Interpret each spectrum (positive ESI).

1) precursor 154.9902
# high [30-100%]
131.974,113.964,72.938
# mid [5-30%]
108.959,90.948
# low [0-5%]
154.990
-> Likely inorganic or metal-containing ion. Eluted at 5 s.

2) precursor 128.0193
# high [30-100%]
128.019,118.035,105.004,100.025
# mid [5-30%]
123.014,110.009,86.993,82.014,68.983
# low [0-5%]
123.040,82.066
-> Probably not a sample metabolite as such: magnesium adduct ion, MgC3H6NO3+. Eluted at 14 s.

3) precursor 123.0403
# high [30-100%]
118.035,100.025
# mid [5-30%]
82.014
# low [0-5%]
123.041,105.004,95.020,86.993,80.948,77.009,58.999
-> Probably not a sample metabolite as such: magnesium adduct ion, MgC4H7N2O+. Eluted at 15 s.

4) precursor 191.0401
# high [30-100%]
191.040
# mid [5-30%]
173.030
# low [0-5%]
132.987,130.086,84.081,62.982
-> Mass differences fit H2O to 173.030. Formula: undetermined. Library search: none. Eluted at 17 s.

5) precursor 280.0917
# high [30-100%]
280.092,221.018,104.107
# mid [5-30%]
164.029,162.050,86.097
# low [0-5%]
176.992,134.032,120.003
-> Likely Glycero-3-phosphocholine, C[N+](C)(C)CCOP(=O)([O-])OCC(O)CO (C8H20NO6P, [M+Na]+). Eluted at 17 s.
Chance of each structure for C8H20NO6P [M+Na]+: Glycero-3-phosphocholine, C[N+](C)(C)CCOP(=O)([O-])OCC(O)CO: 0.85; beta-glycerylphosphocholine, C[N+](C)(C)CCOP(=O)([O-])OC(CO)CO: 0.03; not listed: 0.12
Peak formulas, by exact mass: m/z 86.097 C5H12N+; m/z 104.107 C5H14NO+ choline; m/z 221.018 C5H11NaO6P+; m/z 280.092 C8H20NNaO6P+ (precursor)

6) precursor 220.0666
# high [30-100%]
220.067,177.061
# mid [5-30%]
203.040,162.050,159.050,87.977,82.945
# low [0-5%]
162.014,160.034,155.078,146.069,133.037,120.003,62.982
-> Mass differences fit NH3 to 203.040, HNCO to 177.061. Formula: undetermined. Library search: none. Eluted at 17 s.

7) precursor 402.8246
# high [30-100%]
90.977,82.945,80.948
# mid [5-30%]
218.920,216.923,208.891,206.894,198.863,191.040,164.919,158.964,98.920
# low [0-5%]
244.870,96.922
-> Likely inorganic or metal-containing ion. Eluted at 18 s.

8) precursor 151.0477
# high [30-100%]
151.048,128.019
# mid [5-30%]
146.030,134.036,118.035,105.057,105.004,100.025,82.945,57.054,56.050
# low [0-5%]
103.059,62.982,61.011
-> Ion formula C5H8N2NaO2+; adduct and structure open. Another ion of the same compound would help confirm this. Eluted at 18 s.

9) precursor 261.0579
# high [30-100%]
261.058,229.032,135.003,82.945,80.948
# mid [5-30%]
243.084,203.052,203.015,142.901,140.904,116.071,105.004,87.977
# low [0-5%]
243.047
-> Likely formula C8H14O8 ([M+Na]+, ion C8H14NaO8+). Eluted at 20 s.

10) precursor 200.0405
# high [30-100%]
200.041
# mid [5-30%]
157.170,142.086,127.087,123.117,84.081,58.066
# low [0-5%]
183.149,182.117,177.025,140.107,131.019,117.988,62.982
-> Formula: undetermined. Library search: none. Eluted at 21 s.

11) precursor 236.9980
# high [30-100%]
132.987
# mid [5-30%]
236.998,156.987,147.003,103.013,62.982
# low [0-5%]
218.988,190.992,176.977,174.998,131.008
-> Likely inorganic or metal-containing ion. A better scan would help confirm this. Eluted at 22 s.

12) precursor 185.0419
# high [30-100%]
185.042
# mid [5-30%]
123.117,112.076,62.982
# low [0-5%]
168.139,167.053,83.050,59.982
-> Ion formula probably C6H10NaO5+. Another ion of the same compound would help confirm this. Eluted at 23 s.

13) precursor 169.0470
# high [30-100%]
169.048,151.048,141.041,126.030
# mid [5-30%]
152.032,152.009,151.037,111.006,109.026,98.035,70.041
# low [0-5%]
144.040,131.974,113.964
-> Mass differences fit H2O to 151.037. Small ions: 98.035 C3H4N3O+. Formula: undetermined. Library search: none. Eluted at 26 s.

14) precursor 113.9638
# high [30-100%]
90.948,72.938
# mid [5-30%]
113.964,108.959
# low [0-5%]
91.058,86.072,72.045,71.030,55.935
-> Probably not a sample metabolite as such: iron adduct ion, FeC2H4NO+. Eluted at 27 s.

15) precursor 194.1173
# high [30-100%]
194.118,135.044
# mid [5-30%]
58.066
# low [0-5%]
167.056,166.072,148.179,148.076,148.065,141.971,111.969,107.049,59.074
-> Tentatively (4-carboxyphenyl)methyl-trimethylazanium, C[N+](C)(C)Cc1ccc(C(=O)O)cc1 or a related isomer (C11H16NO2, [M]+). Eluted at 29 s.
Chance of each structure for C11H16NO2 [M]+: (4-carboxyphenyl)methyl-trimethylazanium, C[N+](C)(C)Cc1ccc(C(=O)O)cc1: 0.45; (3-carboxyphenyl)methyl-trimethylazanium, C[N+](C)(C)Cc1cccc(C(=O)O)c1: 0.06; not listed: 0.49
Peak formulas, by exact mass: m/z 58.066 C3H8N+; m/z 107.049 C7H7O+; m/z 135.044 C8H7O2+; m/z 194.118 C11H16NO2+ (precursor)

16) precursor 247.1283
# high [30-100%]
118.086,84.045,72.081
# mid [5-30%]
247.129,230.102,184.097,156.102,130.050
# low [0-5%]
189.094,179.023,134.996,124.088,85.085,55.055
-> Likely gamma-glutamylvaline, CC(C)C(NC(=O)CCC(N)C(=O)O)C(=O)O (C10H18N2O5, [M+H]+). Likely class: Carboxylic acids and derivatives. Eluted at 29 s.
Chance of each structure for C10H18N2O5 [M+H]+: gamma-glutamylvaline, CC(C)C(NC(=O)CCC(N)C(=O)O)C(=O)O: 0.71; 2-amino-5-[[(1S)-1-carboxybutyl]amino]-5-oxopentanoic acid, CCCC(NC(=O)CCC(N)C(=O)O)C(=O)O: 0.04; not listed: 0.25
Peak formulas, by exact mass: m/z 72.081 C4H10N+ valine immonium; m/z 84.045 C4H6NO+; m/z 118.086 C5H12NO2+; m/z 130.050 C5H8NO3+; m/z 156.102 C8H14NO2+; m/z 184.097 C9H14NO3+; m/z 230.102 C10H16NO5+; m/z 247.129 C10H19N2O5+ (precursor)

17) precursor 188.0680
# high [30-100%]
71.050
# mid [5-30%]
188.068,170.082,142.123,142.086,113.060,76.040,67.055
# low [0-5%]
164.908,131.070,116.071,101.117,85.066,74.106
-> Small ions: 113.060 C6H9O2+. Formula: undetermined. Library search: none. Eluted at 32 s.

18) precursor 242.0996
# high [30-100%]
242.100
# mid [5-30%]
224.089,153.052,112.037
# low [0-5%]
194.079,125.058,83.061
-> Likely pantothenic acid, CC(C)(CO)C(O)C(=O)NCCC(=O)O (C9H17NO5, [M+Na]+). Eluted at 34 s.
Chance of each structure for C9H17NO5 [M+Na]+: pantothenic acid, CC(C)(CO)C(O)C(=O)NCCC(=O)O: 0.85; not listed: 0.15
Peak formulas, by exact mass: m/z 112.037 C3H7NNaO2+; m/z 125.058 C5H10NaO2+; m/z 153.052 C6H10NaO3+; m/z 194.079 C8H13NNaO3+; m/z 224.089 C9H15NNaO4+; m/z 242.100 C9H17NNaO5+ (precursor)

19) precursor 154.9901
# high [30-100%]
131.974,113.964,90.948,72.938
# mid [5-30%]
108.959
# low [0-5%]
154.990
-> Likely inorganic or metal-containing ion. Eluted at 35 s.

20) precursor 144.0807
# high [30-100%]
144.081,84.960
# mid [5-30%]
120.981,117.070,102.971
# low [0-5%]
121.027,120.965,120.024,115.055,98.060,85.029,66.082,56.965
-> Ion formula probably C10H10N+. Possibly formed in the source. Eluted at 49 s.

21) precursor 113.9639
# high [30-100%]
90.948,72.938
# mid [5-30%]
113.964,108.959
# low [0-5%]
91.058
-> Probably not a sample metabolite as such: iron adduct ion, FeC2H4NO+. Eluted at 51 s.

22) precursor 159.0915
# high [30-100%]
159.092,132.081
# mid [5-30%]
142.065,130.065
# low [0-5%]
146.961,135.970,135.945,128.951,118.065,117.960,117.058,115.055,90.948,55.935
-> Likely formula C10H10N2 ([M+H]+, ion C10H11N2+). Eluted at 51 s.
Chance of each structure for C10H10N2 [M+H]+: 1,2,3,4-tetrahydropyrrolo[2,3-b]indole, c1ccc2c3c([nH]c2c1)NCC3: 0.15; not listed: 0.85
Peak formulas, by exact mass: m/z 115.055 C9H7+; m/z 130.065 C9H8N+; m/z 132.081 C9H10N+; m/z 142.065 C10H8N+; m/z 159.092 C10H11N2+ (precursor)

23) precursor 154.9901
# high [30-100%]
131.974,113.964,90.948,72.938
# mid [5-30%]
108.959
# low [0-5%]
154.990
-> Likely inorganic or metal-containing ion. Eluted at 56 s.

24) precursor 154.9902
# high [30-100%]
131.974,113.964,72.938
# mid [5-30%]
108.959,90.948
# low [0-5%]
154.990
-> Likely inorganic or metal-containing ion. Eluted at 76 s.

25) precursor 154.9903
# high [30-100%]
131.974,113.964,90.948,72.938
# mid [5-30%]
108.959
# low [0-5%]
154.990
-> Likely inorganic or metal-containing ion. Eluted at 96 s.

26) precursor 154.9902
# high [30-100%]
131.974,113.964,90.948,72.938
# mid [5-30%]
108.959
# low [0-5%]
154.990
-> Likely inorganic or metal-containing ion. Eluted at 117 s.

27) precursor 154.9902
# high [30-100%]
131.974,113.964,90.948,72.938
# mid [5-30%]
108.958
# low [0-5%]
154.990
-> Likely inorganic or metal-containing ion. Eluted at 139 s.

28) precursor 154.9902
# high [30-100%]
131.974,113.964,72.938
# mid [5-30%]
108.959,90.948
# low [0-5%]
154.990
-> Likely inorganic or metal-containing ion. Eluted at 161 s.

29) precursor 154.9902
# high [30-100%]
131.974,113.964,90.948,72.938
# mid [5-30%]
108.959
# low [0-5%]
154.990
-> Likely inorganic or metal-containing ion. Eluted at 184 s.

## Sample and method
Organism or sample type: Mus musculus
MS platform: Q Exactive
Extract: 80% methanol
Material: blood serum
Method: C18 RP UHPLC, Q Exactive, positive mode
Treatment: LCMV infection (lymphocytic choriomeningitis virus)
Dataset: Lab Serum Samples 11122019
